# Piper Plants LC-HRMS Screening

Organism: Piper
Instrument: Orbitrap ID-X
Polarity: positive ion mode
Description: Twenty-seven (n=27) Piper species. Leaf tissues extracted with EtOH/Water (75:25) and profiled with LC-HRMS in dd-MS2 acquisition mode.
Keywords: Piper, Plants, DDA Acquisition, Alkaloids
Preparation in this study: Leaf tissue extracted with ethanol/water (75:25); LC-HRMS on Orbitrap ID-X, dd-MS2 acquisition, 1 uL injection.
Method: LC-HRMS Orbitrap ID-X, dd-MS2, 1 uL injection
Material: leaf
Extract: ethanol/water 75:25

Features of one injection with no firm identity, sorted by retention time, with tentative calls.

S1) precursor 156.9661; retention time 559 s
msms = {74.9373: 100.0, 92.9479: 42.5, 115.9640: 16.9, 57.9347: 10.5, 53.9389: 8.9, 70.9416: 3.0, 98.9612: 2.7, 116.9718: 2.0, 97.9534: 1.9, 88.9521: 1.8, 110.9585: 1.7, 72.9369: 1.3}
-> Reads as inorganic or metal-containing ion.

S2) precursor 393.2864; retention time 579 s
msms = {376.2593: (100.0, "C21H34N3O3+"), 302.1864: (11.5, "C19H26O3+•"), 293.1859: (10.0, "C16H25N2O3+"), 292.2024: (4.0, "C16H26N3O2+"), 209.1287: 3.2, 358.2483: 2.3}
-> [M+NH4]+ of C21H33N3O3; best candidate, uncertain: CC(C)(C)C(=O)Nc1cc(NC(=O)C(C)(C)C)cc(NC(=O)C(C)(C)C)c1. Class: Benzene and substituted derivatives.
Chance of each structure for C21H33N3O3 [M+NH4]+: CC(C)(C)C(=O)Nc1cc(NC(=O)C(C)(C)C)cc(NC(=O)C(C)(C)C)c1 0.65; N-[3,5-bis(2-methylbutanoylamino)phenyl]-2-methylbutanamide, CCC(C)C(=O)Nc1cc(NC(=O)C(C)CC)cc(NC(=O)C(C)CC)c1 0.05; other 0.30

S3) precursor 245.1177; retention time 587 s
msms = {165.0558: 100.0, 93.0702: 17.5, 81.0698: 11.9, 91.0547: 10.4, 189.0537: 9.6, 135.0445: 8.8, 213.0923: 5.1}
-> Ion formula C15H17O3+; adduct and structure open.

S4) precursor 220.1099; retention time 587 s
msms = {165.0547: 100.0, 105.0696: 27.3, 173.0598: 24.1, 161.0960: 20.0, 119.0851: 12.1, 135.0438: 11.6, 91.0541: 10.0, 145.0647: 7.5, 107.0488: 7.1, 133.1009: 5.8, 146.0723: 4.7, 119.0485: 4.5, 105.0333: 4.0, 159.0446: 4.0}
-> Small ions: 119.0851 C9H11+, 105.0696 C8H9+, 91.0541 C7H7+.

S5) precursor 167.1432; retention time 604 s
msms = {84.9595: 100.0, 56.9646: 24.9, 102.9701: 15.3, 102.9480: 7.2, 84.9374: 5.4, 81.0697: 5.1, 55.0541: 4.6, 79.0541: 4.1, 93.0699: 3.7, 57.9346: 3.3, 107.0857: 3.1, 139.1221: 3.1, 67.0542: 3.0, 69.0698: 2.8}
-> Ion formula probably C11H19O+. Much of the strong signal is not assigned to this ion.

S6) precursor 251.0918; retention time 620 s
msms = {57.0697: (100.0, "C4H9+"), 81.0696: (36.0, "C6H9+"), 97.0645: (18.1, "C6H9O+"), 69.0696: (14.9, "C5H9+"), 68.9968: (14.1, "C3HO2+"), 177.1275: 9.2, 149.0596: (9.1, "C9H9O2+"), 83.0489: (6.5, "C5H7O+"), 159.1167: 6.4, 79.0539: (5.1, "C6H7+"), 107.0853: (4.8, "C8H11+"), 93.0696: (4.8, "C7H9+"), 135.0438: (4.7, "C8H7O2+"), 55.0541: (4.2, "C4H7+")}
-> Ion formula probably C13H15O5+.

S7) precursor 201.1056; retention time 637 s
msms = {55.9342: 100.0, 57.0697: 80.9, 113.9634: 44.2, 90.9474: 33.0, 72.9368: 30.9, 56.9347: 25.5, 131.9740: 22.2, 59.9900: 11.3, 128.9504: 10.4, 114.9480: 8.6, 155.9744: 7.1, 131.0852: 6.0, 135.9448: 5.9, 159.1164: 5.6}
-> Small ions: 57.0697 C4H9+.

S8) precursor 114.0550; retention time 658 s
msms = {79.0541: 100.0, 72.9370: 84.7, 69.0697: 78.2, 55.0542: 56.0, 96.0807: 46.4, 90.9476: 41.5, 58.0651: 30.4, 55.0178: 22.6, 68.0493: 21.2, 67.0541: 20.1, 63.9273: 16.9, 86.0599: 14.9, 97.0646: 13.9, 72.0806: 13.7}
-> Ion formula probably C5H8NO2+. Much of the strong signal is not assigned to this ion.
